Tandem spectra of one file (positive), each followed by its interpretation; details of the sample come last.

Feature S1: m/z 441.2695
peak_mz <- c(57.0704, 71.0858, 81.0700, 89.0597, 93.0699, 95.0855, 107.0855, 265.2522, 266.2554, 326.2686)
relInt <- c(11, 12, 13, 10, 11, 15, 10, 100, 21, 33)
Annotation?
By mass alone: 107.0855 C8H11+, 95.0855 C7H11+, 93.0699 C7H9+, 89.0597 C4H9O2+, 81.0700 C6H9+, 71.0858 C5H11+, 57.0704 C4H9+. Candidate ion formulas, none certain: C21H37N4O6+ (90% of fragment height). Observed at 244 s.

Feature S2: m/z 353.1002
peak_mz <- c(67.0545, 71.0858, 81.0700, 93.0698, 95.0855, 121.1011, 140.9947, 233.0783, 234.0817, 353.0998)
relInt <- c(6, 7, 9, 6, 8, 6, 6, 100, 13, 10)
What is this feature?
Best ion formula, uncertain: C18H18NaO6+. Observed at 239 s.
Peak assignments: 67.0545 = C5H7+; 71.0858 = C5H11+; 81.0700 = C6H9+; 93.0698 = C7H9+; 95.0855 = C7H11+; 121.1011 = C9H13+; 233.0783 = C11H14NaO4+; 353.0998 = C18H18NaO6+ (precursor)

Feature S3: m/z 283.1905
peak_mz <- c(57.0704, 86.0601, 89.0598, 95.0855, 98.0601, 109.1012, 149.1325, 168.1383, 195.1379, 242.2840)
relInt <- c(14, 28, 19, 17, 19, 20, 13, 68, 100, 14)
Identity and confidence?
Ion C16H27O4+, likely [M+H]+ of C16H26O4; structure open. Observed at 240 s.
Peak assignments: 57.0704 = C4H9+; 95.0855 = C7H11+; 109.1012 = C8H13+; 149.1325 = C11H17+; 195.1379 = C12H19O2+

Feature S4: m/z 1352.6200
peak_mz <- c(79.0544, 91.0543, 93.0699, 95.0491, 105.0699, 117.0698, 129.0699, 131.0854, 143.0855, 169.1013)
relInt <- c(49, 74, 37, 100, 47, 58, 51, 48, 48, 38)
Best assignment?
By mass alone: 169.1013 C13H13+, 143.0855 C11H11+, 131.0854 C10H11+, 129.0699 C10H9+, 117.0698 C9H9+, 105.0699 C8H9+, 93.0699 C7H9+, 91.0543 C7H7+, 79.0544 C6H7+. Observed at 242 s.

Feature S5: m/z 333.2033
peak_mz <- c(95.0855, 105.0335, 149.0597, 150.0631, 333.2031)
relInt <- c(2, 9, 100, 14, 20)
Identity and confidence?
Best ion formula, uncertain: C18H30NaO4+. The call may need more than this one scan. Observed at 243 s.
Peak assignments: 105.0335 = C7H5O+; 149.0597 = C9H9O2+; 333.2031 = C18H30NaO4+ (precursor)

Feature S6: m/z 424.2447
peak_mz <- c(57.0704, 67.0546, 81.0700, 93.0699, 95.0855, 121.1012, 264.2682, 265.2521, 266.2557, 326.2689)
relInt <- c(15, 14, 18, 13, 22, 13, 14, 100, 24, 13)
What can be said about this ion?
Best ion formula, uncertain: C24H35NNaO4+. This ion alone may not settle the call. Observed at 243 s.
Peak assignments: 57.0704 = C4H9+; 67.0546 = C5H7+; 81.0700 = C6H9+; 93.0699 = C7H9+; 95.0855 = C7H11+; 121.1012 = C9H13+; 265.2521 = C18H33O+

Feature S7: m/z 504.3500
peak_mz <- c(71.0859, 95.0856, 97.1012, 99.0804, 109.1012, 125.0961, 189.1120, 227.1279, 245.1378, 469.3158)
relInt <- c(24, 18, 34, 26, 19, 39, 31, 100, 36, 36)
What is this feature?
Best ion formula, uncertain: C26H50NO8+. Observed at 250 s.
Peak assignments: 71.0859 = C5H11+; 95.0856 = C7H11+; 97.1012 = C7H13+; 99.0804 = C6H11O+; 109.1012 = C8H13+; 125.0961 = C8H13O+; 189.1120 = C9H17O4+; 227.1279 = C12H19O4+; 245.1378 = C12H21O5+; 469.3158 = C26H45O7+

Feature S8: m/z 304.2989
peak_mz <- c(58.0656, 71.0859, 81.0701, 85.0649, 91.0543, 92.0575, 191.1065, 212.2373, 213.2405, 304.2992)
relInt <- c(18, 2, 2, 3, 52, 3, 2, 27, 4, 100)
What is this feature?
[M]+ of C21H38N; a weak lead is Benzododecinium, CCCCCCCCCCCC[N+](C)(C)Cc1ccccc1 or something close to it. Class: Benzene and substituted derivatives. Observed at 245 s.
Possible structures for C21H38N [M]+ (probability): Benzododecinium, CCCCCCCCCCCC[N+](C)(C)Cc1ccccc1 0.53; other 0.47
Peak assignments: 58.0656 = C3H8N+; 91.0543 = C7H7+; 212.2373 = C14H30N+; 304.2992 = C21H38N+ (precursor)

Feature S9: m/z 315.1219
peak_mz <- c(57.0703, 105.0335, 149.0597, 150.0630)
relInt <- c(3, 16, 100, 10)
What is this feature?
[M+H]+ of C18H18O5, probably Diethylene glycol dibenzoate, O=C(OCCOCCOC(=O)c1ccccc1)c1ccccc1. Observed at 246 s.
Possible structures for C18H18O5 [M+H]+ (probability): Diethylene glycol dibenzoate, O=C(OCCOCCOC(=O)c1ccccc1)c1ccccc1 0.84; other 0.16
Peak assignments: 105.0335 = C7H5O+ benzoyl; 149.0597 = C9H9O2+ (piece *CCOC(=O)c1ccccc1)

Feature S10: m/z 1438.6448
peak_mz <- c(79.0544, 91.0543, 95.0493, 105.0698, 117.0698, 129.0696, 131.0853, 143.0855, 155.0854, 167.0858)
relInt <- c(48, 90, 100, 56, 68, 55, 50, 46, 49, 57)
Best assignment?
By mass alone: 155.0854 C12H11+, 143.0855 C11H11+, 131.0853 C10H11+, 129.0696 C10H9+, 117.0698 C9H9+, 105.0698 C8H9+, 91.0543 C7H7+, 79.0544 C6H7+. Observed at 247 s.

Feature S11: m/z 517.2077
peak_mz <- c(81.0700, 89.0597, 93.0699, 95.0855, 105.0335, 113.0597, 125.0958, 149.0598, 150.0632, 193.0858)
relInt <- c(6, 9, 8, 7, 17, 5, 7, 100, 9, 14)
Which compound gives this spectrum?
Best ion formula, uncertain: C27H33O10+. Observed at 246 s.
Possible structures for C27H32O10 [M+H]+ (probability): O=C(CCCC(=O)OCCOCCOC(=O)c1ccccc1)OCCOCCOC(=O)c1ccccc1 (in silico) 0.11; other 0.89
Peak assignments: 81.0700 = C6H9+; 89.0597 = C4H9O2+; 93.0699 = C7H9+; 95.0855 = C7H11+; 105.0335 = C7H5O+; 113.0597 = C6H9O2+; 125.0958 = C8H13O+; 149.0598 = C9H9O2+; 193.0858 = C11H13O3+

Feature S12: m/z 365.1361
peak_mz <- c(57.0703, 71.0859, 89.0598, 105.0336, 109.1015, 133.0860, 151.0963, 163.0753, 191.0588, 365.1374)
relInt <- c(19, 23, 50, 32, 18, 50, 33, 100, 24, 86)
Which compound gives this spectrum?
Likely Di(propylene glycol) dibenzoate, CC(COCC(C)OC(=O)c1ccccc1)OC(=O)c1ccccc1 or a close isomer (C20H22O5, [M+Na]+). This ion alone may not settle the call. Observed at 244 s.
Peak assignments: 57.0703 = C4H9+; 71.0859 = C5H11+; 105.0336 = C7H5O+; 109.1015 = C8H13+; 151.0963 = C6H15O4+; 163.0753 = C10H11O2+; 365.1374 = C20H22NaO5+ (precursor)

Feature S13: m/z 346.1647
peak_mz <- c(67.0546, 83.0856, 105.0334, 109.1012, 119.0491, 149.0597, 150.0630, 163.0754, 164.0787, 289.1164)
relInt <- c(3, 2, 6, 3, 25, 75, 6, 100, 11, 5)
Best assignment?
[M+NH4]+ of C19H20O5; a weak lead is 2-(2-benzoyloxyethoxy)ethyl 4-methylbenzoate, Cc1ccc(C(=O)OCCOCCOC(=O)c2ccccc2)cc1 or something close to it. Class: Benzene and substituted derivatives. Observed at 245 s.
Possible structures for C19H20O5 [M+NH4]+ (probability): 2-(2-benzoyloxyethoxy)ethyl 4-methylbenzoate, Cc1ccc(C(=O)OCCOCCOC(=O)c2ccccc2)cc1 0.39; Cc1cccc(C(=O)OCCOCCOC(=O)c2ccccc2)c1 (in silico) 0.04; other 0.57
Peak assignments: 105.0334 = C7H5O+; 119.0491 = C8H7O+; 149.0597 = C9H9O2+; 163.0754 = C10H11O2+

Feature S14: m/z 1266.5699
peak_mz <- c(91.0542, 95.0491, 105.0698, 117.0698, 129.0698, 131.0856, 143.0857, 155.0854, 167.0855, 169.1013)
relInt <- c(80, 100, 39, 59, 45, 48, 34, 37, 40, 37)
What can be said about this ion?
By mass alone: 169.1013 C13H13+, 155.0854 C12H11+, 143.0857 C11H11+, 131.0856 C10H11+, 129.0698 C10H9+, 117.0698 C9H9+, 105.0698 C8H9+, 91.0542 C7H7+. Observed at 238 s.

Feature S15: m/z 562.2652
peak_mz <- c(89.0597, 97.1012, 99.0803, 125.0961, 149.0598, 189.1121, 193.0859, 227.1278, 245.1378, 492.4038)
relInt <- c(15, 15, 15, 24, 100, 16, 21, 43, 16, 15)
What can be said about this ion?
Best ion formula, uncertain: C29H40NO10+. Observed at 245 s.
Peak assignments: 89.0597 = C4H9O2+; 97.1012 = C7H13+; 99.0803 = C6H11O+; 125.0961 = C8H13O+; 149.0598 = C9H9O2+; 189.1121 = C9H17O4+; 193.0859 = C11H13O3+; 227.1278 = C12H19O4+; 245.1378 = C12H21O5+

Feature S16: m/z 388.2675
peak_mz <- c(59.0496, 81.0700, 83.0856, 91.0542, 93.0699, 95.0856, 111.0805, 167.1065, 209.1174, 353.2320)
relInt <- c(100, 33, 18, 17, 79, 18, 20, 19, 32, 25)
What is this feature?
Ion C20H38NO6+, likely [M+NH4]+ of C20H34O6; structure open. Observed at 238 s.
Possible structures for C20H34O6 [M+NH4]+ (probability): C=C1CC(C)C(O)C(C)C(O)C(C)C(=O)OC(C)C(C)C(O)C(C)C1=O 0.11; CCC1OC(=O)C(C)C(=O)C(C)C(O)C(C)CCC(=O)C(C)C(O)C1C 0.07; other 0.82
Peak assignments: 59.0496 = C3H7O+; 81.0700 = C6H9+; 83.0856 = C6H11+; 91.0542 = C7H7+; 93.0699 = C7H9+; 95.0856 = C7H11+; 111.0805 = C7H11O+; 167.1065 = C10H15O2+; 209.1174 = C12H17O3+; 353.2320 = C20H33O5+

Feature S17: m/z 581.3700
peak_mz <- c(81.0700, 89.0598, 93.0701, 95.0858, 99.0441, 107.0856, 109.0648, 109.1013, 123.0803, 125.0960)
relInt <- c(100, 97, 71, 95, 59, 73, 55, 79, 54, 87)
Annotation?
By mass alone: 109.1013 C8H13+, 107.0856 C8H11+, 95.0858 C7H11+, 93.0701 C7H9+, 89.0598 C4H9O2+, 81.0700 C6H9+. Candidate ion formulas, none certain: C32H53O9+ (95% of fragment height). Observed at 239 s.

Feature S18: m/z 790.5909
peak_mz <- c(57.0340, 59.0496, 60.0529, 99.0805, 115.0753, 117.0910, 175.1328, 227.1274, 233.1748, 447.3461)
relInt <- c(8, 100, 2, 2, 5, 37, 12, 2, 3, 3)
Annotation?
[M+NH4]+ of C39H80O14, probably CC(O)COC(C)COC(C)COC(C)COC(C)COC(C)COC(C)COC(C)COC(C)COC(C)COC(C)COC(C)COC(C)CO. Class: Organooxygen compounds. Observed at 244 s.
Possible structures for C39H80O14 [M+NH4]+ (probability): CC(O)COC(C)COC(C)COC(C)COC(C)COC(C)COC(C)COC(C)COC(C)COC(C)COC(C)COC(C)COC(C)CO 0.77; other 0.23
Peak assignments: 57.0340 = C3H5O+; 59.0496 = C3H7O+; 115.0753 = C6H11O2+; 117.0910 = C6H13O2+; 175.1328 = C9H19O3+

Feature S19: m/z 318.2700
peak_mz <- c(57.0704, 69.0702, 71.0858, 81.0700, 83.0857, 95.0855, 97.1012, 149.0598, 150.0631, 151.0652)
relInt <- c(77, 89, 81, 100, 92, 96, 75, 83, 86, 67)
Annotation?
By mass alone: 97.1012 C7H13+, 95.0855 C7H11+, 83.0857 C6H11+, 81.0700 C6H9+, 71.0858 C5H11+, 69.0702 C5H9+, 57.0704 C4H9+. Observed at 238 s.

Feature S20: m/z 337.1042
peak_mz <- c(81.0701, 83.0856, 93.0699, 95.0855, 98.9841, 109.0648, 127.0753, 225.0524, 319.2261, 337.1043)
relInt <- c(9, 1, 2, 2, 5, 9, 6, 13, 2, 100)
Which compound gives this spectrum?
Best ion formula, uncertain: C18H18NaO5+. A better scan would help confirm this. Observed at 241 s.
Peak assignments: 81.0701 = C6H9+; 83.0856 = C6H11+; 93.0699 = C7H9+; 95.0855 = C7H11+; 109.0648 = C7H9O+; 127.0753 = C7H11O2+; 225.0524 = C12H10NaO3+; 337.1043 = C18H18NaO5+ (precursor)

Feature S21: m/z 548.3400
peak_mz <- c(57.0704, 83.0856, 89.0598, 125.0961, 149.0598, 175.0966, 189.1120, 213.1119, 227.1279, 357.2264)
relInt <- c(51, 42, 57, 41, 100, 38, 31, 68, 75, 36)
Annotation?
Best ion formula, uncertain: C27H50NO10+. Observed at 248 s.
Peak assignments: 57.0704 = C4H9+; 83.0856 = C6H11+; 89.0598 = C4H9O2+; 125.0961 = C8H13O+; 149.0598 = C9H9O2+; 175.0966 = C8H15O4+; 189.1120 = C9H17O4+; 213.1119 = C11H17O4+; 227.1279 = C12H19O4+; 357.2264 = C19H33O6+

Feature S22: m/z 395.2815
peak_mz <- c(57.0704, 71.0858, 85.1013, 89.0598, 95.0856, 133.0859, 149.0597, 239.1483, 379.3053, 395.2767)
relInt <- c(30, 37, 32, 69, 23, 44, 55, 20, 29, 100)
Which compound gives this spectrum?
Best ion formula, uncertain: C23H39O5+. A better scan would help confirm this. Observed at 241 s.
Peak assignments: 57.0704 = C4H9+; 71.0858 = C5H11+; 85.1013 = C6H13+; 95.0856 = C7H11+; 149.0597 = C9H9O2+; 395.2767 = C23H39O5+ (precursor)

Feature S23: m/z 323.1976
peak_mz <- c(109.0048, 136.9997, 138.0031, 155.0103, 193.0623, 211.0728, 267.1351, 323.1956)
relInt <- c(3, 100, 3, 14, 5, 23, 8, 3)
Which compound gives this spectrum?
[M+H]+ of C15H31O5P, probably butyl 3-dibutoxyphosphorylpropanoate, CCCCOC(=O)CCP(=O)(OCCCC)OCCCC. Class: Organic phosphonic acids and derivatives. Observed at 246 s.
Possible structures for C15H31O5P [M+H]+ (probability): butyl 3-dibutoxyphosphorylpropanoate, CCCCOC(=O)CCP(=O)(OCCCC)OCCCC 0.73; other 0.27
Peak assignments: 136.9997 = C3H6O4P+; 155.0103 = C3H8O5P+; 193.0623 = C7H14O4P+; 211.0728 = C7H16O5P+; 267.1351 = C11H24O5P+; 323.1956 = C15H32O5P+ (precursor)

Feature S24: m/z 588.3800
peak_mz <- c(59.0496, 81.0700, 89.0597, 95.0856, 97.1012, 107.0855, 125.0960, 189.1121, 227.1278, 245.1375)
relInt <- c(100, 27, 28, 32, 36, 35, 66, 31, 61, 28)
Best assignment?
By mass alone: 107.0855 C8H11+, 97.1012 C7H13+, 95.0856 C7H11+, 89.0597 C4H9O2+, 81.0700 C6H9+, 59.0496 C3H7O+. Observed at 238 s.

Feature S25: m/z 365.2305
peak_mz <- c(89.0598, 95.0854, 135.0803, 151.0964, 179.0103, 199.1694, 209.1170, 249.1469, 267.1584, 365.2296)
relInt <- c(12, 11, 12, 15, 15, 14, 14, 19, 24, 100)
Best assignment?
By mass alone: 95.0854 C7H11+, 89.0598 C4H9O2+. Observed at 238 s.

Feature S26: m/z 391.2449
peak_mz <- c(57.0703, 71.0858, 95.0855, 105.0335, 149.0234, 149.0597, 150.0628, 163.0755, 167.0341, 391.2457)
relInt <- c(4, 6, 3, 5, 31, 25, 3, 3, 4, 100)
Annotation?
Ion C21H36NaO5+, likely [M+Na]+ of C21H36O5; structure open. A better scan would help confirm this. Observed at 240 s.
Peak assignments: 57.0703 = C4H9+; 71.0858 = C5H11+; 95.0855 = C7H11+; 105.0335 = C7H5O+; 149.0234 = C8H5O3+; 149.0597 = C9H9O2+; 163.0755 = C10H11O2+; 167.0341 = C8H7O4+; 391.2457 = C21H36NaO5+ (precursor)

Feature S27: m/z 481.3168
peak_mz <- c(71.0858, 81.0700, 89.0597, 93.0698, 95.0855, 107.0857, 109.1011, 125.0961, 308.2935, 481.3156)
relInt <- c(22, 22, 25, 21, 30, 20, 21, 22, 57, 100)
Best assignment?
Best ion formula, uncertain: C27H45O7+. A better scan would help confirm this. Observed at 248 s.
Peak assignments: 71.0858 = C5H11+; 81.0700 = C6H9+; 93.0698 = C7H9+; 95.0855 = C7H11+; 107.0857 = C8H11+; 109.1011 = C8H13+; 125.0961 = C8H13O+; 481.3156 = C27H45O7+ (precursor)

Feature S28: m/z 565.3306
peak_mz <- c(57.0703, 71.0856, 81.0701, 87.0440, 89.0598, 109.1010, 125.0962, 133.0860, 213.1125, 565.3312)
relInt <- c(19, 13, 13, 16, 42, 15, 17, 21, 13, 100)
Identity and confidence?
Best ion formula, uncertain: C29H50NaO9+. This ion alone may not settle the call. Observed at 247 s.
Peak assignments: 57.0703 = C4H9+; 71.0856 = C5H11+; 81.0701 = C6H9+; 87.0440 = C4H7O2+; 89.0598 = C4H9O2+; 109.1010 = C8H13+; 125.0962 = C8H13O+; 133.0860 = C6H13O3+; 213.1125 = C11H17O4+; 565.3312 = C29H50NaO9+ (precursor)

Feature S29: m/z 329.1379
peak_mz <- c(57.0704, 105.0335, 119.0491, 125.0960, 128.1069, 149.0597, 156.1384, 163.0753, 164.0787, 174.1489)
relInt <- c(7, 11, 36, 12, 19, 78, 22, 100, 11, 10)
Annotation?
Tentatively 2-(2-benzoyloxyethoxy)ethyl 4-methylbenzoate, Cc1ccc(C(=O)OCCOCCOC(=O)c2ccccc2)cc1 (C19H20O5, [M+H]+). Class: Benzene and substituted derivatives. Observed at 245 s.
Possible structures for C19H20O5 [M+H]+ (probability): 2-(2-benzoyloxyethoxy)ethyl 4-methylbenzoate, Cc1ccc(C(=O)OCCOCCOC(=O)c2ccccc2)cc1 0.57; other 0.43
Peak assignments: 57.0704 = C4H9+; 105.0335 = C7H5O+; 119.0491 = C8H7O+; 125.0960 = C8H13O+; 149.0597 = C9H9O2+; 163.0753 = C10H11O2+

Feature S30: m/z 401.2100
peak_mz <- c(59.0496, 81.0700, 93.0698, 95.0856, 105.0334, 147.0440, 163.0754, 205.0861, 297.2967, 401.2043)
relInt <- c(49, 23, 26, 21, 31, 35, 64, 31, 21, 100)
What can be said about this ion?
By mass alone: 95.0856 C7H11+, 93.0698 C7H9+, 81.0700 C6H9+, 59.0496 C3H7O+. Observed at 243 s.

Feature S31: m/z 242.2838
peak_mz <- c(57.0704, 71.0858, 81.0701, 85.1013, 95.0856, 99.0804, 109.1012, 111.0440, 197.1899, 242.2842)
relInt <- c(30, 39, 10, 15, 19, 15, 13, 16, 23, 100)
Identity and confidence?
Ion formula C16H36N+; adduct and structure open. Observed at 242 s.

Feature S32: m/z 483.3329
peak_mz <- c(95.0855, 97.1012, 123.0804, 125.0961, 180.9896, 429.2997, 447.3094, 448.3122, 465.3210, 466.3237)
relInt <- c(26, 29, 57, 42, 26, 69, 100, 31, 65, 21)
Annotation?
Best ion formula, uncertain: C27H47O7+. A better scan would help confirm this. Observed at 239 s.
Peak assignments: 95.0855 = C7H11+; 97.1012 = C7H13+; 123.0804 = C8H11O+; 125.0961 = C8H13O+; 429.2997 = C27H41O4+; 447.3094 = C27H43O5+; 465.3210 = C27H45O6+

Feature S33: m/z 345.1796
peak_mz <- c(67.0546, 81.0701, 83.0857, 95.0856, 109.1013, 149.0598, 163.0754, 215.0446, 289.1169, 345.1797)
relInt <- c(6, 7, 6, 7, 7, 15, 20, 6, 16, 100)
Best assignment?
Tentatively butyl 3-dibutoxyphosphorylpropanoate, CCCCOC(=O)CCP(=O)(OCCCC)OCCCC (C15H31O5P, [M+Na]+). Class: Organic phosphonic acids and derivatives. This ion alone may not settle the call. Observed at 247 s.
Peak assignments: 67.0546 = C5H7+; 81.0701 = C6H9+; 83.0857 = C6H11+; 95.0856 = C7H11+; 109.1013 = C8H13+; 149.0598 = C9H9O2+; 163.0754 = C10H11O2+; 215.0446 = C7H13NaO4P+; 289.1169 = C11H23NaO5P+; 345.1797 = C15H31NaO5P+ (precursor)

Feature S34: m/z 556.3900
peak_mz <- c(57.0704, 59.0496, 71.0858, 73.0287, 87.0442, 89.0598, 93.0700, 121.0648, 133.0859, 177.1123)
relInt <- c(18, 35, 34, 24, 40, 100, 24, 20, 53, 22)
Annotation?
By mass alone: 93.0700 C7H9+, 89.0598 C4H9O2+, 87.0442 C4H7O2+, 73.0287 C3H5O2+, 71.0858 C5H11+, 59.0496 C3H7O+, 57.0704 C4H9+. Observed at 249 s.

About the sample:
Organism or sample type: Homo sapiens
MS platform: Q Exactive
Method: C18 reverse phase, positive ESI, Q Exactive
Material: oral cavity swab
Time: day 4
Extract: ethanol-water (9:1)
